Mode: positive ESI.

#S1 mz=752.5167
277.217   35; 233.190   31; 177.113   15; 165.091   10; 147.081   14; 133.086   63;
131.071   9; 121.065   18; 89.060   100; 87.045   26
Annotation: Main product ions: 277.217 C18H29O2+, 233.190 C16H25O+, 133.086 C6H13O3+, 121.065 C8H9O+, 89.060 C4H9O2+, 87.045 C4H7O2+. [M+NH4]+ of C38H70O13; best candidate, uncertain: CC(C)(C)CC(C)(C)c1ccc(OCCOCCOCCOCCOCCOCCOCCOCCOCCOCCOCCOCCO)cc1. It comes off at 6.1 min.
Structure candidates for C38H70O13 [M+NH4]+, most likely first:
CC(C)(C)CC(C)(C)c1ccc(OCCOCCOCCOCCOCCOCCOCCOCCOCCOCCOCCOCCO)cc1 0.59
CCCCCCCCc1ccc(OCCOCCOCCOCCOCCOCCOCCOCCOCCOCCOCCOCCO)cc1 0.08
not listed 0.33

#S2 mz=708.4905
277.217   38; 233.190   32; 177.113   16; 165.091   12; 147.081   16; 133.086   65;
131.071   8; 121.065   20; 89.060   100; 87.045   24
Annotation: Main product ions: 133.086 C6H13O3+, 89.060 C4H9O2+. [M+NH4]+ of C36H66O12; best candidate, uncertain: Octoxynol-11, CC(C)(C)CC(C)(C)c1ccc(OCCOCCOCCOCCOCCOCCOCCOCCOCCOCCOCCO)cc1. It comes off at 6.1 min.
Structure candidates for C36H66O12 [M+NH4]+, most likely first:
Octoxynol-11, CC(C)(C)CC(C)(C)c1ccc(OCCOCCOCCOCCOCCOCCOCCOCCOCCOCCOCCO)cc1 0.58
CCCCCCCCc1ccc(OCCOCCOCCOCCOCCOCCOCCOCCOCCOCCOCCO)cc1 0.08
not listed 0.34

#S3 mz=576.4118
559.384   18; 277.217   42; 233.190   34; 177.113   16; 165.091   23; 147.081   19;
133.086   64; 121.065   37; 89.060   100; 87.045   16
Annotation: Fragments: 277.217 C18H29O2+, 133.086 C6H13O3+, 121.065 C8H9O+, 89.060 C4H9O2+. [M+NH4]+ of C30H54O9; best candidate, uncertain: Anapoe-X-114, CC(C)(C)CC(C)(C)c1ccc(OCCOCCOCCOCCOCCOCCOCCOCCO)cc1. It comes off at 6.2 min.
Structure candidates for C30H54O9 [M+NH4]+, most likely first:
Anapoe-X-114, CC(C)(C)CC(C)(C)c1ccc(OCCOCCOCCOCCOCCOCCOCCOCCO)cc1 0.53
CCCCCCCCc1ccc(OCCOCCOCCOCCOCCOCCOCCOCCO)cc1 0.11
not listed 0.36

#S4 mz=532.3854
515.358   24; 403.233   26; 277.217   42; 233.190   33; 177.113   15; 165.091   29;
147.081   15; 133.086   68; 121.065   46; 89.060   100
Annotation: Peaks explained: 277.217 C18H29O2+, 233.190 C16H25O+, 165.091 C10H13O2+, 121.065 C8H9O+. Likely CC(C)(C)CC(C)(C)c1ccc(OCCOCCOCCOCCOCCOCCOCCO)cc1 (C28H50O8, [M+NH4]+). Class: Benzene and substituted derivatives. It comes off at 6.2 min.
Structure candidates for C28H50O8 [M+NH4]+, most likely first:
CC(C)(C)CC(C)(C)c1ccc(OCCOCCOCCOCCOCCOCCOCCO)cc1 0.74
not listed 0.26

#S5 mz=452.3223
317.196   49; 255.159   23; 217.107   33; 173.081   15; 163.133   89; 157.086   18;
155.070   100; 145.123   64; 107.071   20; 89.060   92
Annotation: Fragment formulas: 163.133 C8H19O3+, 155.070 C8H11O3+, 89.060 C4H9O2+. Likely Bis[2-(2-butoxyethoxy)ethyl] hexandioate, CCCCOCCOCCOC(=O)CCCCC(=O)OCCOCCOCCCC (C22H42O8, [M+NH4]+). It comes off at 6.2 min.
Structure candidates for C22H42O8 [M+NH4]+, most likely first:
Bis[2-(2-butoxyethoxy)ethyl] hexandioate, CCCCOCCOCCOC(=O)CCCCC(=O)OCCOCCOCCCC 0.71
bis[2-(2-butoxyethoxy)ethyl] 2-propylpropanedioate, CCCCOCCOCCOC(=O)C(CCC)C(=O)OCCOCCOCCCC 0.03
not listed 0.26

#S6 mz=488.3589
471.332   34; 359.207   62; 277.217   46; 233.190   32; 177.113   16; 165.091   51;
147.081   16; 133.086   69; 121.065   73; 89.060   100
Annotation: Likely CC(C)(C)CC(C)(C)c1ccc(OCCOCCOCCOCCOCCOCCO)cc1 (C26H46O7, [M+NH4]+). Class: Benzene and substituted derivatives. It comes off at 6.3 min.
Structure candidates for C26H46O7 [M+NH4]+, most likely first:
CC(C)(C)CC(C)(C)c1ccc(OCCOCCOCCOCCOCCOCCO)cc1 0.78
not listed 0.22

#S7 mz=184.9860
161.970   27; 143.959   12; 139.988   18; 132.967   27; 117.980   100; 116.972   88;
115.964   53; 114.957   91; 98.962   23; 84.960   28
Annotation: Likely inorganic or metal-containing ion. It comes off at 6.3 min.

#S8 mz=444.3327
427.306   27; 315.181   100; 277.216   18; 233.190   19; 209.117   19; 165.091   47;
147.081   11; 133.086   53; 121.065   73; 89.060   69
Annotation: Main product ions: 427.306 C24H43O6+, 315.181 C16H27O6+, 165.091 C10H13O2+, 121.065 C8H9O+. Likely CC(C)(C)CC(C)(C)c1ccc(OCCOCCOCCOCCOCCO)cc1 (C24H42O6, [M+NH4]+). Class: Benzene and substituted derivatives. It comes off at 6.3 min.
Structure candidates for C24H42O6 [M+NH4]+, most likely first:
CC(C)(C)CC(C)(C)c1ccc(OCCOCCOCCOCCOCCO)cc1 0.77
not listed 0.23

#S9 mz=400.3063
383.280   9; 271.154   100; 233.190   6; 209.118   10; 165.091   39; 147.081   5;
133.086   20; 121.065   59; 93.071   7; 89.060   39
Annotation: Likely Triton X-45(n=4), CC(C)(C)CC(C)(C)c1ccc(OCCOCCOCCOCCO)cc1 (C22H38O5, [M+NH4]+). Class: Benzene and substituted derivatives. It comes off at 6.3 min.
Structure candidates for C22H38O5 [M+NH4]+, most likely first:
Triton X-45(n=4), CC(C)(C)CC(C)(C)c1ccc(OCCOCCOCCOCCO)cc1 0.79
not listed 0.21

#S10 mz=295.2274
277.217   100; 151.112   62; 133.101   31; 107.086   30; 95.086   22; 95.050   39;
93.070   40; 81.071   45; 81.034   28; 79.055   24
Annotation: Assigned ions: 277.217 C18H29O2+, 151.112 C10H15O+. A weak lead: FA 18:3;O, C18H30O3, [M+H]+. It comes off at 6.5 min.

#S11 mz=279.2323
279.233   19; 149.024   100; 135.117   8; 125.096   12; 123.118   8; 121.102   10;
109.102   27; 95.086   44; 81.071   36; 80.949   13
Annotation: Fragment formulas: 95.086 C7H11+, 81.071 C6H9+. The ion is C18H31O2+. It comes off at 6.8 min.

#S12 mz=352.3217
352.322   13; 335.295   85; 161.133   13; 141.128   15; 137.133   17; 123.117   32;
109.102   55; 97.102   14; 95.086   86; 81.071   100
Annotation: Assigned ions: 335.295 C22H39O2+, 109.102 C8H13+, 95.086 C7H11+, 81.071 C6H9+. A weak lead: FA 22:3, C22H38O2, [M+NH4]+. It comes off at 7.8 min.

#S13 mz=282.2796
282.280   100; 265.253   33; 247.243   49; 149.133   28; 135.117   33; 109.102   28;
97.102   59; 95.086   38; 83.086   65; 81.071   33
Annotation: Main product ions: 247.243 C18H31+, 135.117 C10H15+, 97.102 C7H13+, 95.086 C7H11+, 83.086 C6H11+, 81.071 C6H9+. A weak lead: FA 18:1 amide, C18H35NO, [M+H]+. It comes off at 8.3 min.

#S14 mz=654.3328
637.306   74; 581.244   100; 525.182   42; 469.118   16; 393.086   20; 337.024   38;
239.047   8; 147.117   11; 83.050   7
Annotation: [M+NH4]+ of C33H50O8P2; best candidate, uncertain: CC(C)(C)c1ccc(OP2(=O)OCC3(CO2)COP(=O)(Oc2ccc(C(C)(C)C)cc2C(C)(C)C)OC3)c(C(C)(C)C)c1. It comes off at 8.7 min.
Structure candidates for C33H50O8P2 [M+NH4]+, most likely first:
CC(C)(C)c1ccc(OP2(=O)OCC3(CO2)COP(=O)(Oc2ccc(C(C)(C)C)cc2C(C)(C)C)OC3)c(C(C)(C)C)c1 0.66
not listed 0.34

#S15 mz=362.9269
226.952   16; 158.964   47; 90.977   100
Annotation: Probably not a sample metabolite as such: salt cluster ion, C5H5O10Na6+. It comes off at 9.4 min.

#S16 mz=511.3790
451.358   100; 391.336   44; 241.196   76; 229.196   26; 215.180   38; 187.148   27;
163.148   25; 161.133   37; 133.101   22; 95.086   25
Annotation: Peaks explained: 451.358 C31H47O2+, 241.196 C18H25+, 215.180 C16H23+, 161.133 C12H17+. Ion formula probably C33H51O4+. It comes off at 9.6 min.

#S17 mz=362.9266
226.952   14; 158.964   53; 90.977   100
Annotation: Probably not a sample metabolite as such: salt cluster ion, C5H5O10Na6+. It comes off at 10.0 min.

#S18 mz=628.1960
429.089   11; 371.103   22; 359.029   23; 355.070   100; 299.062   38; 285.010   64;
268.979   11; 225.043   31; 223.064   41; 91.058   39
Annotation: Likely siloxane background ion. It comes off at 10.0 min.

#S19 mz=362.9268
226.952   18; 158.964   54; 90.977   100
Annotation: Likely inorganic or metal-containing ion. It comes off at 10.1 min.

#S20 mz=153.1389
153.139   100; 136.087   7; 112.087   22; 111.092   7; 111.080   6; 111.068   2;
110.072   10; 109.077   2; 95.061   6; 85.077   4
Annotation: The ion is C9H17N2+. A better scan would help confirm this. It comes off at 10.4 min.

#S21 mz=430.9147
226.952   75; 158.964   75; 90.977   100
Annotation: Probably not a sample metabolite as such: salt cluster ion, C6H6O12Na7+. It comes off at 10.4 min.

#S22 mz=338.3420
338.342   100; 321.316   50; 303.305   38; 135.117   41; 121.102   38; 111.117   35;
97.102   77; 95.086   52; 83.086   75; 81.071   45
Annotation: Peaks explained: 321.316 C22H41O+, 97.102 C7H13+, 95.086 C7H11+, 83.086 C6H11+. C22H44NO+; most likely C22H43NO as [M+H]+. No structure assigned. Class: Fatty Acyls. It comes off at 10.5 min.

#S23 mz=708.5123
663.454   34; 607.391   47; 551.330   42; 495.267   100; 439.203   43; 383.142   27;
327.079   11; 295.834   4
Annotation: Ranked ion formulas (unconfirmed): C44H71NO4P+ (82% of fragment height). It comes off at 10.5 min.

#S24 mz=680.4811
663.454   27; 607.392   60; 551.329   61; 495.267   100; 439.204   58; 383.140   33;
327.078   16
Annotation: Peaks explained: 607.392 C38H56O4P+, 551.329 C34H48O4P+, 495.267 C30H40O4P+, 439.204 C26H32O4P+. Likely Tris(2,4-di-tert-butylphenyl)phosphate, CC(C)(C)c1ccc(OP(=O)(Oc2ccc(C(C)(C)C)cc2C(C)(C)C)Oc2ccc(C(C)(C)C)cc2C(C)(C)C)c(C(C)(C)C)c1 (C42H63O4P, [M+NH4]+). Class: Organic phosphoric acids and derivatives. It comes off at 10.6 min.
Structure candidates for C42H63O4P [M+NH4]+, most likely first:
Tris(2,4-di-tert-butylphenyl)phosphate, CC(C)(C)c1ccc(OP(=O)(Oc2ccc(C(C)(C)C)cc2C(C)(C)C)Oc2ccc(C(C)(C)C)cc2C(C)(C)C)c(C(C)(C)C)c1 0.84
not listed 0.16

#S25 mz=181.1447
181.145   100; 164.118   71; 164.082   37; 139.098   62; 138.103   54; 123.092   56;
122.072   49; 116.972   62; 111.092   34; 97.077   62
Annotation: Assigned ions: 164.118 C9H14N3+, 139.098 C6H11N4+, 123.092 C7H11N2+, 97.077 C5H9N2+. Ion formula probably C9H17N4+. It comes off at 10.8 min.

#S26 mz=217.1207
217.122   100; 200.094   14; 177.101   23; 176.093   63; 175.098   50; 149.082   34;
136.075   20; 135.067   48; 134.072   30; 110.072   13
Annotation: Assigned ions: 176.093 C8H10N5+, 175.098 C9H11N4+, 135.067 C6H7N4+. Ion formula probably C10H13N6+. It comes off at 10.9 min.

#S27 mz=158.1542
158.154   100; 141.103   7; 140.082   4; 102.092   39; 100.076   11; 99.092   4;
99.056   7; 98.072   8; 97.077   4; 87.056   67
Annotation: Ion formula probably C9H20NO+. This spectrum alone may not be enough to confirm it. It comes off at 10.9 min.

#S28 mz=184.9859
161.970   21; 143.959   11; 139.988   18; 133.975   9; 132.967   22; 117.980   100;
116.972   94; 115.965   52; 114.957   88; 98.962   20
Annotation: Likely inorganic or metal-containing ion. It comes off at 11.0 min.

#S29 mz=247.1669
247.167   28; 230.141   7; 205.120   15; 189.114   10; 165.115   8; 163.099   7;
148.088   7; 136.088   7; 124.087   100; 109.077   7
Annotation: Peaks explained: 205.120 C9H13N6+, 189.114 C10H13N4+, 165.115 C8H13N4+, 148.088 C8H10N3+, 124.087 C6H10N3+, 109.077 C6H9N2+. Ion formula probably C12H19N6+. It comes off at 11.1 min.

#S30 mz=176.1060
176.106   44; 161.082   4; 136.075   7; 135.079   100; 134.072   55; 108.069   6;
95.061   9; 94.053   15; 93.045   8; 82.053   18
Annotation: Fragments with one fitting formula: 134.072 C7H8N3+. It comes off at 11.1 min.

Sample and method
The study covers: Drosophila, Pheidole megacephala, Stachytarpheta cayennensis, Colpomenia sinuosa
MS platform: Q Exactive
Preparation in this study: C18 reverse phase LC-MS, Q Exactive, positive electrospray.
Extract: methanol-water (7:3)
Method: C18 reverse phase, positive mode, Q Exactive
Latitude and longitude as deposited: 21.62 N, 158.01 W
Title: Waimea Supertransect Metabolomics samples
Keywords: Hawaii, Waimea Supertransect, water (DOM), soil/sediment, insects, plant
